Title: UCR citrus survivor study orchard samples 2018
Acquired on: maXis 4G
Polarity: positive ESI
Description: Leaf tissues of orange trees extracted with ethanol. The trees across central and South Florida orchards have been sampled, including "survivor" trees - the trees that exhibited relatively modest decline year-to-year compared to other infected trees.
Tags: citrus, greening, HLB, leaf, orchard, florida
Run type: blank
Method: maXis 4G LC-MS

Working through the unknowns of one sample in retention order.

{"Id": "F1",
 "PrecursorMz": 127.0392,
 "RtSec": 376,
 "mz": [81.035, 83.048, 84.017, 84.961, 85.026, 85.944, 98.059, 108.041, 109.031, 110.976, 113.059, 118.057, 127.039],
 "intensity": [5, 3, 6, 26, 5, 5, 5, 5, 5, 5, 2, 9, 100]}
Ion formula probably C6H7O3+.

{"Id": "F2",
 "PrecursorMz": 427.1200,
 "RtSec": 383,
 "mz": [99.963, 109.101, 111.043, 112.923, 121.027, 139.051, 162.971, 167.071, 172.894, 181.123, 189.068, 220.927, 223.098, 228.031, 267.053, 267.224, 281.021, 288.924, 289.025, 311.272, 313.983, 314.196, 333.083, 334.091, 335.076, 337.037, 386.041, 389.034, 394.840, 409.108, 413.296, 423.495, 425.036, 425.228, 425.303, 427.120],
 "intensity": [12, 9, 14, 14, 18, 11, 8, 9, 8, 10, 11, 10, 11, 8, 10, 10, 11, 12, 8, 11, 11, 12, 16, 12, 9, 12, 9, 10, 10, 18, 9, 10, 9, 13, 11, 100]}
Precursor loses H2O to 409.108. By mass alone: 167.071 C9H11O3+, 109.101 C8H13+. No formula scored well. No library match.

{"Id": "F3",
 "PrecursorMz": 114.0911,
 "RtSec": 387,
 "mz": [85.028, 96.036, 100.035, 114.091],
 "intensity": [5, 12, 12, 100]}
Ion formula probably C6H12NO+.

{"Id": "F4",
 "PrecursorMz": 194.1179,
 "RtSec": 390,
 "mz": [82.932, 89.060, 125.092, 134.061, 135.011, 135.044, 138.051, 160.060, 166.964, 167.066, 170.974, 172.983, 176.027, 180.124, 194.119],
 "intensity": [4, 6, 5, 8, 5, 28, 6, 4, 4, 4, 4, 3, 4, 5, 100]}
Ion C11H16NO2+, likely [M+H]+ of C11H15NO2; structure open.

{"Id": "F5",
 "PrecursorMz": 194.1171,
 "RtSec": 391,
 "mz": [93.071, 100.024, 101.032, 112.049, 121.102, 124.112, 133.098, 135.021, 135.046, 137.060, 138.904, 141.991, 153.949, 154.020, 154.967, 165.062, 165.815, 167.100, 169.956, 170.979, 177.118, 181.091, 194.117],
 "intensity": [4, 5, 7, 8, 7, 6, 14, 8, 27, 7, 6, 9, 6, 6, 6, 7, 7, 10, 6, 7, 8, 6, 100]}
Ion formula probably C11H16NO2+. A better scan would help confirm this.

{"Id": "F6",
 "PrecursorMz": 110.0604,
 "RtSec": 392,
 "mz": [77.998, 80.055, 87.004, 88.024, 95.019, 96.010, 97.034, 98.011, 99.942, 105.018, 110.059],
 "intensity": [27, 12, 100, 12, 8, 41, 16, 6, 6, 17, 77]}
Ion formula probably C6H8NO+. The call may need more than this one scan. Much of the strong signal is not assigned to this ion.

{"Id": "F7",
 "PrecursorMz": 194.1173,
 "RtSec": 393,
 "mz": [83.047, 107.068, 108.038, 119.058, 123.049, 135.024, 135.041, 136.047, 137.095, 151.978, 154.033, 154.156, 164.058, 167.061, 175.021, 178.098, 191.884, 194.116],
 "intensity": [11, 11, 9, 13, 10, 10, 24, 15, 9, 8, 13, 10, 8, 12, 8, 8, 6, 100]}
Ion formula probably C11H16NO2+. A better scan would help confirm this.

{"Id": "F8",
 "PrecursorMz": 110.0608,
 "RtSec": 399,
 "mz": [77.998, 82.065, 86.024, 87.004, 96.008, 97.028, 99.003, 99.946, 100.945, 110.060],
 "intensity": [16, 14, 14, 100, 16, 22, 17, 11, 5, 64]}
Ion formula probably C6H8NO+. Much of the strong signal is not assigned to this ion.

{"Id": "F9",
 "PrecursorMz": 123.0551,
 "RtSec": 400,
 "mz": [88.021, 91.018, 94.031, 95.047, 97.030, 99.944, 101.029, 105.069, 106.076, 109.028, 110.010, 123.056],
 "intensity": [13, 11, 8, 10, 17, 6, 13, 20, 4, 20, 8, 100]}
Ion formula probably C6H7N2O+.

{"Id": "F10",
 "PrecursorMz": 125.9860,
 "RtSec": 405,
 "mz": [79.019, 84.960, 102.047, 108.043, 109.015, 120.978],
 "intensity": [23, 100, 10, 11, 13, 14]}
Reads as inorganic or metal-containing ion. A better scan would help confirm this. Confidence 0.62.

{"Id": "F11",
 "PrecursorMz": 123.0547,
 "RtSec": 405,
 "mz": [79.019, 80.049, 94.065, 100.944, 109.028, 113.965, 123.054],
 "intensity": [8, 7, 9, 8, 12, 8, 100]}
Ion formula probably C6H7N2O+. A better scan would help confirm this.

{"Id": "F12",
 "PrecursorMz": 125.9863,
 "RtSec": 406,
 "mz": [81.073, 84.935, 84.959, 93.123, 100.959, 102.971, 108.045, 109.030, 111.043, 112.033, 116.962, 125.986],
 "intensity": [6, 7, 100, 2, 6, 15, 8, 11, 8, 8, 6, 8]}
Reads as calcium adduct ion (CaC3H4NO2+). Confidence 0.65.

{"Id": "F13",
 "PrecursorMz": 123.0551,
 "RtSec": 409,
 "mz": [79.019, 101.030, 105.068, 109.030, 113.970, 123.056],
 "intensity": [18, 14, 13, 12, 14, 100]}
Ion formula probably C6H7N2O+. A better scan would help confirm this.

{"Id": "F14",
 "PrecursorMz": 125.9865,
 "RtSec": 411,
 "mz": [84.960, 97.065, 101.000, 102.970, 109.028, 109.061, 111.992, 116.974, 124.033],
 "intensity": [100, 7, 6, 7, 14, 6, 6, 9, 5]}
Reads as inorganic or metal-containing ion. A better scan would help confirm this. Confidence 0.78.

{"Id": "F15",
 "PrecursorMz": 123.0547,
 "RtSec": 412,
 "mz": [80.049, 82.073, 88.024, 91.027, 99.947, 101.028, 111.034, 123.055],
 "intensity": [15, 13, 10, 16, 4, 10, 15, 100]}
Ion formula probably C6H7N2O+. A better scan would help confirm this.
